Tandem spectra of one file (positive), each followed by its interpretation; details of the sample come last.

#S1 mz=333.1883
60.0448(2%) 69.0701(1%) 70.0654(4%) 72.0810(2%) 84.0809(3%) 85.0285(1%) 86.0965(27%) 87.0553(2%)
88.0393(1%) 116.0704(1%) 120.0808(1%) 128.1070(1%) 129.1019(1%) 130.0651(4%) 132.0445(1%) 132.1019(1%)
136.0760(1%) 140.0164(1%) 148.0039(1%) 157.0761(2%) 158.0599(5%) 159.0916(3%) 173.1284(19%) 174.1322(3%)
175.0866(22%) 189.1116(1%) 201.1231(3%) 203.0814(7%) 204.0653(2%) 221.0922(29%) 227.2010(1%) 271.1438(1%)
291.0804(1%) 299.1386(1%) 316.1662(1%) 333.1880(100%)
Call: Low-mass fragments fit 173.1284 C8H17N2O2+, 130.0651 C9H8N+, 86.0965 C5H12N+, 84.0809 C5H10N+, 70.0654 C4H8N+. Retention time: 2.7 min.

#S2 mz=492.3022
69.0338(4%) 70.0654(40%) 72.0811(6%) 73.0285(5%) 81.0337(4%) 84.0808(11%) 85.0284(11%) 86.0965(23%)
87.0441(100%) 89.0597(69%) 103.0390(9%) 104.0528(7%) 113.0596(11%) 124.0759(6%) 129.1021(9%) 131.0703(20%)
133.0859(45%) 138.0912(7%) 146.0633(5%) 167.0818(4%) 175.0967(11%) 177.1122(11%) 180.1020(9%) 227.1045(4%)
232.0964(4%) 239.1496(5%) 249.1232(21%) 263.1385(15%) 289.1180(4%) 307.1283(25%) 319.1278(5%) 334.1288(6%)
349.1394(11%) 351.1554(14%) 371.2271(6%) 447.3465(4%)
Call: Tentative composition C20H46NO12+. Class: Organooxygen compounds. Retention time: 2.6 min.

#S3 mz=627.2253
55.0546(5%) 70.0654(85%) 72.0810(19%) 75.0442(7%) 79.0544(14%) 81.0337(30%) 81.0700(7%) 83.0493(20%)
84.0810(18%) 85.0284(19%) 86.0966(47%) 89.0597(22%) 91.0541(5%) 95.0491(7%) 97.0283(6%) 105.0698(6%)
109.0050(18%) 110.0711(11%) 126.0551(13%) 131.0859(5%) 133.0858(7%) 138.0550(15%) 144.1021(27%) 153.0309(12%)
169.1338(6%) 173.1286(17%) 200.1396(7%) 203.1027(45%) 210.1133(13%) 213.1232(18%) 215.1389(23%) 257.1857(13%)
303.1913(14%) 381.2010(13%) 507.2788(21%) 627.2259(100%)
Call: Low-mass fragments fit 144.1021 C7H14NO2+, 89.0597 C4H9O2+, 86.0966 C5H12N+, 81.0337 C5H5O+, 70.0654 C4H8N+. Candidate ion formulas, none certain: C24H39N2O17+ (91% of fragment height). Retention time: 2.7 min.

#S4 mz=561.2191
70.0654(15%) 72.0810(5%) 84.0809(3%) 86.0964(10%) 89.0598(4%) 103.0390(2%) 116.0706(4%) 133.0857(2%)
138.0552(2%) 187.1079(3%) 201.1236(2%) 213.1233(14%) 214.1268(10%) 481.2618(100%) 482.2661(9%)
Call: Neutral losses: SO3 to 481.2618. Low-mass fragments fit 86.0964 C5H12N+, 72.0810 C4H10N+, 70.0654 C4H8N+. Retention time: 2.5 min.

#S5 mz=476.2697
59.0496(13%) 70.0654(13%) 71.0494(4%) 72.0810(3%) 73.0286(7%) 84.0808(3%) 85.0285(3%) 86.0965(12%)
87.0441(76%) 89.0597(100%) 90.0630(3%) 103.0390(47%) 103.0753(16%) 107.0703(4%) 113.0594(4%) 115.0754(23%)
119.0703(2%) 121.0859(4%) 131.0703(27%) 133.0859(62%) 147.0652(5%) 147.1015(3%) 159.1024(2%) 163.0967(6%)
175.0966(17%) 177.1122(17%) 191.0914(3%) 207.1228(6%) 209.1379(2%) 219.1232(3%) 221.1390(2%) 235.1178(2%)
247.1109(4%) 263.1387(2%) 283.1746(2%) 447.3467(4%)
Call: Ion C19H42NO12+, likely [M+NH4]+ of C19H38O12; structure open. A better scan would help confirm this. Retention time: 2.7 min.
Candidates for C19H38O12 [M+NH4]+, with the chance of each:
OCCOCCOCCOCCOCCOCCOCCOC1OCC(O)C(O)C1O (in silico) 0.10
other 0.90

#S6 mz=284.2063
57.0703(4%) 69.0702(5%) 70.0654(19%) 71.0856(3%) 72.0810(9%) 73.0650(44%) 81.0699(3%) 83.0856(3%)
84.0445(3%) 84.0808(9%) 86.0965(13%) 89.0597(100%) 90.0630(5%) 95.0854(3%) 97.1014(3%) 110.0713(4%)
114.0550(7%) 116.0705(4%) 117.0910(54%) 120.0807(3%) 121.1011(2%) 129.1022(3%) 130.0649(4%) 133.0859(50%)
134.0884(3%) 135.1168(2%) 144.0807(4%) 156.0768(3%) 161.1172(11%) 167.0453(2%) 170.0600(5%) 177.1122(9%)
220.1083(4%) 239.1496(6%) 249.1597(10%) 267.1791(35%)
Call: Neutral losses: NH3 to 267.1791. Tentatively 3,6,9,12,15-Pentaoxaheptadecan-1-ol, CCOCCOCCOCCOCCOCCO (C12H26O6, [M+NH4]+). Retention time: 2.5 min.
Candidates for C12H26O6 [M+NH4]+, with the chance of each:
3,6,9,12,15-Pentaoxaheptadecan-1-ol, CCOCCOCCOCCOCCOCCO 0.60
other 0.40

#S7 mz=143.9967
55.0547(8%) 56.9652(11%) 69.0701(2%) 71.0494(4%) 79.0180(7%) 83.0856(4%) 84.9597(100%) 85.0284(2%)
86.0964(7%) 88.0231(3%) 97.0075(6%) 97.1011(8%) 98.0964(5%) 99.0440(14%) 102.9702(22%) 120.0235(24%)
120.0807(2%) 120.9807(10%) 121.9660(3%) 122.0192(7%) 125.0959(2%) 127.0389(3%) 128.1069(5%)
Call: Low-mass fragments fit 79.0180 C5H3O+. Retention time: 2.6 min.

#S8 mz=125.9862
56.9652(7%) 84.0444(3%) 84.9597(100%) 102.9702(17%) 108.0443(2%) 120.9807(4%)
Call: Reads as calcium adduct ion (CaC3H4NO2+). Retention time: 2.5 min.

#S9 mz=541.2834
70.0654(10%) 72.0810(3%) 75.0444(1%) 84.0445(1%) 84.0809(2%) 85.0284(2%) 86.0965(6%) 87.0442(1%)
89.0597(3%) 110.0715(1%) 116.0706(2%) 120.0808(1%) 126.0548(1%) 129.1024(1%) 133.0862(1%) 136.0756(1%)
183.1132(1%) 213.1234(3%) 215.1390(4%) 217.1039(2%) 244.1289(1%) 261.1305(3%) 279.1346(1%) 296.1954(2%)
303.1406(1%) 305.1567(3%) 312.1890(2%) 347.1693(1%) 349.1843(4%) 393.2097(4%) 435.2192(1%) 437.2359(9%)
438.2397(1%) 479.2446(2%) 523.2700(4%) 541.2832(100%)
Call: Low-mass fragments fit 89.0597 C4H9O2+, 86.0965 C5H12N+, 84.0809 C5H10N+, 72.0810 C4H10N+, 70.0654 C4H8N+. Retention time: 2.7 min.

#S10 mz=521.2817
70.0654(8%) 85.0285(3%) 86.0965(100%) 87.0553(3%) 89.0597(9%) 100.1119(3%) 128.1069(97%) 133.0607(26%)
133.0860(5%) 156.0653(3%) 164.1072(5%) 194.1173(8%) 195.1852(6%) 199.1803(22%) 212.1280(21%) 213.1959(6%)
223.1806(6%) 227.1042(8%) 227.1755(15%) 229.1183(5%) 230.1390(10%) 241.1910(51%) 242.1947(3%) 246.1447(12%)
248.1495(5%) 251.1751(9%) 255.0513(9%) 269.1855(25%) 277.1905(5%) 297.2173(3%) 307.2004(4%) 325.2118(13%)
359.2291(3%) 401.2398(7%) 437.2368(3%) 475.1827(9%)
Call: Ion C22H41N4O10+, likely [M+H]+ of C22H40N4O10; structure open. Retention time: 2.6 min.

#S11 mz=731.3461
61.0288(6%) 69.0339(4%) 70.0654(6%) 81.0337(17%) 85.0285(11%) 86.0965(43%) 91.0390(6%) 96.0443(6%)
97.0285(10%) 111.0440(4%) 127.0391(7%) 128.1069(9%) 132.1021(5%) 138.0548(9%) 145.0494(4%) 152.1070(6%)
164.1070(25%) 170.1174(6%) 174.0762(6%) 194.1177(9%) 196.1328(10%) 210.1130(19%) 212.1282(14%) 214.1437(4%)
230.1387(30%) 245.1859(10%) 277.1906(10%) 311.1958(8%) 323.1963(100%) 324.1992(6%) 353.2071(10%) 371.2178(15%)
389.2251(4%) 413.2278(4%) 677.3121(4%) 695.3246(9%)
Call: Low-mass fragments fit 164.1070 C10H14NO+, 97.0285 C5H5O2+, 86.0965 C5H12N+, 85.0285 C4H5O2+, 81.0337 C5H5O+. Retention time: 2.5 min.

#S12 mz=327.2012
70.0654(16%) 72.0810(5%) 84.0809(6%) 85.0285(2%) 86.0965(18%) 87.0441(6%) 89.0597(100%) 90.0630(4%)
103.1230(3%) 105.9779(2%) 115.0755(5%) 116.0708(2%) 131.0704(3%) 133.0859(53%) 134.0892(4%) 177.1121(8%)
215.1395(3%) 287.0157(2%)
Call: Low-mass fragments fit 89.0597 C4H9O2+, 87.0441 C4H7O2+, 86.0965 C5H12N+, 84.0809 C5H10N+, 70.0654 C4H8N+. Candidate ion formulas, none certain: C15H27N4O4+ (88% of fragment height). Retention time: 2.5 min.

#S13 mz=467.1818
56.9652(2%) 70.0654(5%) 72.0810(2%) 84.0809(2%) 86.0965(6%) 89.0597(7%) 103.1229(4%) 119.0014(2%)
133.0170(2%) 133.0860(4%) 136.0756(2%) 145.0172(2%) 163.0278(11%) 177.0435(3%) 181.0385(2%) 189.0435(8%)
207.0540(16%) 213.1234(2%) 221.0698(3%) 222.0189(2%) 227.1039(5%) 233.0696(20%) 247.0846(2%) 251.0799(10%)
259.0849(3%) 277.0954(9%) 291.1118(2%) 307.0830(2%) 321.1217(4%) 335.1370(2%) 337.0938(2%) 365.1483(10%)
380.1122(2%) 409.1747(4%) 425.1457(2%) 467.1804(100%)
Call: Low-mass fragments fit 136.0756 C8H10NO+, 103.1229 C5H15N2+, 89.0597 C4H9O2+, 86.0965 C5H12N+, 70.0654 C4H8N+. Candidate ion formulas, none certain: C22H28FN2O8+ (100% of fragment height). Retention time: 2.6 min.

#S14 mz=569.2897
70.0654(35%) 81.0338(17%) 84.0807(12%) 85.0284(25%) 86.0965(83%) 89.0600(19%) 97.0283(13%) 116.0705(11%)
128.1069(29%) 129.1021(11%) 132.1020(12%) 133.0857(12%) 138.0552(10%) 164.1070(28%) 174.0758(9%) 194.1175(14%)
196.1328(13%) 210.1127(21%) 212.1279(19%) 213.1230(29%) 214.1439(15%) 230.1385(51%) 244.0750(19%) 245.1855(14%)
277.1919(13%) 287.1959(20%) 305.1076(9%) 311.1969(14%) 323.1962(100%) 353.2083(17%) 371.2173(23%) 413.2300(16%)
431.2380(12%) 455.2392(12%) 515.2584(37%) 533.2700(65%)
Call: Neutral losses: 2 H2O to 533.2700, 3 H2O to 515.2584, C12H20O10 to 245.1855. Low-mass fragments fit 164.1070 C10H14NO+, 128.1069 C7H14NO+, 86.0965 C5H12N+, 85.0284 C4H5O2+, 70.0654 C4H8N+. Candidate ion formulas, none certain: C28H45N2O8S+ (100% of fragment height). Retention time: 2.6 min.

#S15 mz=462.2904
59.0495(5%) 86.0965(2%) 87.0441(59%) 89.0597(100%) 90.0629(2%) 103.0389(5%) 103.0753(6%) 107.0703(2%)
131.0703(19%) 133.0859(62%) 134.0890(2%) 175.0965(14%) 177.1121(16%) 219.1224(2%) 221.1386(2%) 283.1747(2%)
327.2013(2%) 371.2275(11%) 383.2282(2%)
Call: Neutral losses: C3H9NO2 to 371.2275. Tentatively OCCOCCOCCOCCOCCOCCOCCOCCOCCOCO or a related isomer (C19H40O11, [M+NH4]+). Retention time: 2.6 min.

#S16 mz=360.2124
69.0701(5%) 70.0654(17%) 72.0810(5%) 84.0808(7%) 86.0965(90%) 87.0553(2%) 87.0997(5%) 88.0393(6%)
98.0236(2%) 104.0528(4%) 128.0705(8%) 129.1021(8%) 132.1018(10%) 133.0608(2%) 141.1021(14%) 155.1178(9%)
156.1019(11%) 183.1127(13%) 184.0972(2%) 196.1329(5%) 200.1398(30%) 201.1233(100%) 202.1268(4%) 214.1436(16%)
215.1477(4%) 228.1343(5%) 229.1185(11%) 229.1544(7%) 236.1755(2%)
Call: Tentatively Asp-Leu-Ile, CCC(C)C(NC(=O)C(CC(C)C)NC(=O)C(N)CC(=O)O)C(=O)O or a related isomer (C16H29N3O6, [M+H]+). Retention time: 2.7 min.
Candidates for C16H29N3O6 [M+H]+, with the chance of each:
Asp-Ile-Ile, CCC(C)C(NC(=O)C(NC(=O)C(N)CC(=O)O)C(C)CC)C(=O)O 0.11
Asp-Leu-Ile, CCC(C)C(NC(=O)C(CC(C)C)NC(=O)C(N)CC(=O)O)C(=O)O 0.08
Asp-Leu-Leu, CC(C)CC(NC(=O)C(CC(C)C)NC(=O)C(N)CC(=O)O)C(=O)O 0.07
Asp-Ile-Leu, CCC(C)C(NC(=O)C(N)CC(=O)O)C(=O)NC(CC(C)C)C(=O)O 0.07
other 0.67

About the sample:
Species: Homo sapiens
MS platform: Q Exactive
Study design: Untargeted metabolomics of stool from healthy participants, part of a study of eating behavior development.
Extract: ethanol-water (9:1)
Clinical group: healthy
Material: stool
Method: C18 RP-UHPLC, Q Exactive, positive mode
Dataset: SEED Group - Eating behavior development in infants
